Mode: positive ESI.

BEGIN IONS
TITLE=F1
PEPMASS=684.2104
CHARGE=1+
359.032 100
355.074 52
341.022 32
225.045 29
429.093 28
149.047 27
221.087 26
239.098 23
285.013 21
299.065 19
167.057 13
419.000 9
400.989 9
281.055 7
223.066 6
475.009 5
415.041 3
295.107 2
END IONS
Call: Reads as siloxane background ion. Estimated probability 0.95. Retention time: 67.0 min.

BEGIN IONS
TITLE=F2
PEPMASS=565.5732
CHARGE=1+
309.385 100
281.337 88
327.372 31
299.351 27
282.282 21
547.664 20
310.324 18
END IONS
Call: Composition C36H73N2O2+; not identified further. This scan alone may not settle the call. Some main peaks are unassigned, so the spectrum may be mixed. Retention time: 67.1 min.

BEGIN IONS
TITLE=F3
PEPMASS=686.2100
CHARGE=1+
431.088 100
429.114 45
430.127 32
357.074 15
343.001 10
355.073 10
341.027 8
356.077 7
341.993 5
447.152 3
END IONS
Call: Reads as siloxane background ion. This scan alone may not settle the call. Estimated probability 0.93. Retention time: 67.1 min.

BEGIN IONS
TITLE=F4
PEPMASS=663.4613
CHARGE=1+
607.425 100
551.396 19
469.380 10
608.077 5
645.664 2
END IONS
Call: Composition C42H64O4P+; not identified further. This scan alone may not settle the call. Retention time: 67.3 min.

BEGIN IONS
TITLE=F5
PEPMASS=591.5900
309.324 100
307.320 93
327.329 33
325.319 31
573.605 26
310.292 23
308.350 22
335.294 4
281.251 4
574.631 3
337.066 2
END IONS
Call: Composition C38H75N2O2+; not identified further. This scan alone may not settle the call. Retention time: 67.3 min.

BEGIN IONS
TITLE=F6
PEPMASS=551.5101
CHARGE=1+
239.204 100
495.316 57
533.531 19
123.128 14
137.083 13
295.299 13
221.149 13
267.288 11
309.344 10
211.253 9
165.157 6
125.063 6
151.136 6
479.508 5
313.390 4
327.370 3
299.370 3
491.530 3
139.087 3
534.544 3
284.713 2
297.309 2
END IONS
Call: Composition C35H67O4+; not identified further. This scan alone may not settle the call. Retention time: 67.4 min.

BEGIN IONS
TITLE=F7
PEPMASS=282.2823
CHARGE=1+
282.282 100 C18H36NO+ precursor
247.245 29 C18H31+ (H2O + NH3 lost)
265.256 27 C18H33O+ (NH3 lost)
97.102 14 C7H13+
114.093 11 C6H12NO+
111.118 11 C8H15+
128.108 9 C7H14NO+
149.134 9 C11H17+
135.118 9 C10H15+
95.087 8 C7H11+
109.102 7 C8H13+
163.150 6
100.077 6 C5H10NO+
121.102 6 C9H13+
142.124 6 C8H16NO+
111.082 5 C7H11O+
156.140 5 C9H18NO+
125.097 4 C8H13O+
170.156 4 C10H20NO+
123.118 4 C9H15+
139.113 4 C9H15O+
177.166 4
END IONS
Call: Tentatively the lipid FA 18:1 amide (C18H35NO, [M+H]+). Estimated probability 0.53. Retention time: 67.6 min.

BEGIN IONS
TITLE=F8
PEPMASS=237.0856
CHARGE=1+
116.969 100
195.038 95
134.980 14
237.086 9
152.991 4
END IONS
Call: Probably not a sample metabolite as such: calcium adduct ion, CaC8H21O3S+. Estimated probability 0.93. Retention time: 67.6 min.

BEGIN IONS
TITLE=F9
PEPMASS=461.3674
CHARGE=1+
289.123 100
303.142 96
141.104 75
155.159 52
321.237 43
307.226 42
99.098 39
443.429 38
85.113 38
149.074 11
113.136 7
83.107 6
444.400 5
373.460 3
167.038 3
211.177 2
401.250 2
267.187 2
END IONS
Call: Ion formula probably C29H49O4+. This scan alone may not settle the call. Some main peaks are unassigned, so the spectrum may be mixed. Retention time: 67.6 min.

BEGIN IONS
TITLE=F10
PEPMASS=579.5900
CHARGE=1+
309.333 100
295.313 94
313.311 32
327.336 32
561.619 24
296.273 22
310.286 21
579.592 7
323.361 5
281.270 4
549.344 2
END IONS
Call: Composition C37H75N2O2+; not identified further. This scan alone may not settle the call. Retention time: 67.7 min.

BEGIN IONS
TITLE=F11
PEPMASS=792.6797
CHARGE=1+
264.271 100 C18H34N+
252.271 14 C17H34N+
282.282 13 C18H36NO+
184.075 9
614.629 2
END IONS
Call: Probably HexCer 42:2;O2, C48H91NO8, as [M+H-H2O]+. Estimated probability 0.81. Retention time: 67.8 min.

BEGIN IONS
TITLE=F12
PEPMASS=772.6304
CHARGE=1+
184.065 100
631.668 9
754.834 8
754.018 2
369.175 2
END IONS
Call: Ion formula probably C44H87NO7P+. This scan alone may not settle the call. Retention time: 67.9 min.

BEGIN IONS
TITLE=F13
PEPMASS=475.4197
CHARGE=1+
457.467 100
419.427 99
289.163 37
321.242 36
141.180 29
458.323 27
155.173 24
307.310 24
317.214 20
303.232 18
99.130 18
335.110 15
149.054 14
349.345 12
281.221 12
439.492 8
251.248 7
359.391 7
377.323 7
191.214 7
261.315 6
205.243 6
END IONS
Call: Ion formula probably C31H55O3+. This scan alone may not settle the call. Some main peaks are unassigned, so the spectrum may be mixed. Retention time: 68.0 min.

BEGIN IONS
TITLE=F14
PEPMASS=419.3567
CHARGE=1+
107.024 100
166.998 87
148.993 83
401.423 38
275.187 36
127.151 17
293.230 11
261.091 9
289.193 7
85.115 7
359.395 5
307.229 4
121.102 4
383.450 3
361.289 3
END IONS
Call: Composition C27H47O3+; not identified further. This scan alone may not settle the call. Some main peaks are unassigned, so the spectrum may be mixed. Retention time: 68.1 min.

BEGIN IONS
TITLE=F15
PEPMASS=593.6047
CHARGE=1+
310.314 100 C20H40NO+
327.340 53 C20H43N2O+
309.330 28 C20H41N2+
593.606 3 C38H77N2O2+ precursor
END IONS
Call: Likely CCCCCCCCCCCCCCCCCC(=O)NCCNC(=O)CCCCCCCCCCCCCCCCC or a close isomer (C38H76N2O2, [M+H]+). Estimated probability 0.75. Retention time: 68.2 min.
Ranked candidates for C38H76N2O2 [M+H]+: 0.75 CCCCCCCCCCCCCCCCCC(=O)NCCNC(=O)CCCCCCCCCCCCCCCCC; 0.25 something else

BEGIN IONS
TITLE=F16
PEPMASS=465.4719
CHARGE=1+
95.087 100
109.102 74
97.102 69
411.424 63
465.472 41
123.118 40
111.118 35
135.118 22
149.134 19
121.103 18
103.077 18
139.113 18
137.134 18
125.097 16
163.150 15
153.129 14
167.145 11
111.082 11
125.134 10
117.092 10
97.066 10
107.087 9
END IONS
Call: Ranked ion formulas (unconfirmed): C31H61O2+ 0.54. If C31H61O2+: assigned ions: 411.424 C27H55O2+, 167.145 C11H19O+, 163.150 C12H19+, 153.129 C10H17O+, 149.134 C11H17+, 139.113 C9H15O+, 137.134 C10H17+, 135.118 C10H15+, 125.134 C9H17+, 125.097 C8H13O+, 123.118 C9H15+, 121.103 C9H13+, 117.092 C6H13O2+, 111.118 C8H15+, 111.082 C7H11O+, 109.102 C8H13+, 107.087 C8H11+, 103.077 C5H11O2+, 97.102 C7H13+, 97.066 C6H9O+, 95.087 C7H11+. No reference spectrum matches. Retention time: 68.5 min.

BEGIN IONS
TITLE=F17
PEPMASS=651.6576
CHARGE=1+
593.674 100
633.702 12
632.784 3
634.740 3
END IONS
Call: Reads as inorganic or metal-containing ion. This scan alone may not settle the call. Estimated probability 0.78. Retention time: 68.5 min.

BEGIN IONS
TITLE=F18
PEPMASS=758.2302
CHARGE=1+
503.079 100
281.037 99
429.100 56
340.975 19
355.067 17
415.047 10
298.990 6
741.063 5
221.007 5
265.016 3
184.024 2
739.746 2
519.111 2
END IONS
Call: Reads as siloxane background ion. This scan alone may not settle the call. Estimated probability 0.93. Retention time: 68.6 min.

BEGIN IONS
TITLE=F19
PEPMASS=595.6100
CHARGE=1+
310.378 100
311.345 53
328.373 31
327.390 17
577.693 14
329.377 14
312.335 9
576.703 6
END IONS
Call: Composition C38H77N2O2+; not identified further. The selected precursor is its M+2 isotope peak. Retention time: 68.6 min.

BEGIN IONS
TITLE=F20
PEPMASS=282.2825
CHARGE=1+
282.282 100 C18H36NO+ precursor
247.245 29 C18H31+ (H2O + NH3 lost)
265.256 27 C18H33O+ (NH3 lost)
97.102 14 C7H13+
114.093 12 C6H12NO+
135.118 10 C10H15+
128.108 10 C7H14NO+
111.118 9 C8H15+
149.134 9 C11H17+
95.087 8 C7H11+
109.102 7 C8H13+
121.103 7 C9H13+
100.077 6 C5H10NO+
142.124 6 C8H16NO+
163.150 6
125.097 5 C8H13O+
156.140 5 C9H18NO+
111.082 5 C7H11O+
123.118 4 C9H15+
177.166 4
139.113 4 C9H15O+
170.156 4 C10H20NO+
END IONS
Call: Tentatively the lipid FA 18:1 amide (C18H35NO, [M+H]+). Estimated probability 0.53. Retention time: 68.7 min.

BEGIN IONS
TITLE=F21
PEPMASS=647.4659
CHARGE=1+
647.465 100 C42H64O3P+ precursor
441.296 31
347.180 28
147.118 11 C11H15+
291.117 9
591.402 9 C38H56O3P+ (C4H8 lost)
189.166 6 C14H21+
385.233 5
403.243 4 C24H36O3P+
329.170 2
423.213 2 C26H32O3P+
109.102 2 C8H13+
97.102 1 C7H13+
174.974 1
479.276 1 C30H40O3P+
133.102 1 C10H13+
161.134 1
235.054 1
111.118 1
123.118 1
95.087 1
535.343 1
END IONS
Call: Tentatively Irgafos 168, CC(C)(C)c1ccc(OP(Oc2ccc(C(C)(C)C)cc2C(C)(C)C)Oc2ccc(C(C)(C)C)cc2C(C)(C)C)c(C(C)(C)C)c1 or a related isomer (C42H63O3P, [M+H]+). Estimated probability 0.61. Retention time: 68.8 min.
Ranked candidates for C42H63O3P [M+H]+: 0.32 Irgafos 168, CC(C)(C)c1ccc(OP(Oc2ccc(C(C)(C)C)cc2C(C)(C)C)Oc2ccc(C(C)(C)C)cc2C(C)(C)C)c(C(C)(C)C)c1; 0.04 tris(3,5-ditert-butylphenyl) phosphite, CC(C)(C)c1cc(OP(Oc2cc(C(C)(C)C)cc(C(C)(C)C)c2)Oc2cc(C(C)(C)C)cc(C(C)(C)C)c2)cc(C(C)(C)C)c1; 0.64 something else

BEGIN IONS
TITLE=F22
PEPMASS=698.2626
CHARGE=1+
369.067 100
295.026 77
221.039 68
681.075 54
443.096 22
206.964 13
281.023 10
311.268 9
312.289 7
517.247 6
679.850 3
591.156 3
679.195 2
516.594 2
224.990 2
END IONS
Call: Reads as siloxane background ion. This scan alone may not settle the call. Estimated probability 0.93. Retention time: 68.9 min.

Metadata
Organism or sample type: Mus musculus
Acquired on: LTQ Orbitrap Velos
Preparation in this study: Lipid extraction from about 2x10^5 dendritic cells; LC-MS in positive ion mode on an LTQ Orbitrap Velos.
This injection: method: lipidomics, positive mode, LTQ Orbitrap Velos; material: dendritic cells; time: 8 h; treatment: mock inoculum
Dataset: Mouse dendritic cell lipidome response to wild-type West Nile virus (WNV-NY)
Keywords: omics, proteomics, West Nile virus
MassIVE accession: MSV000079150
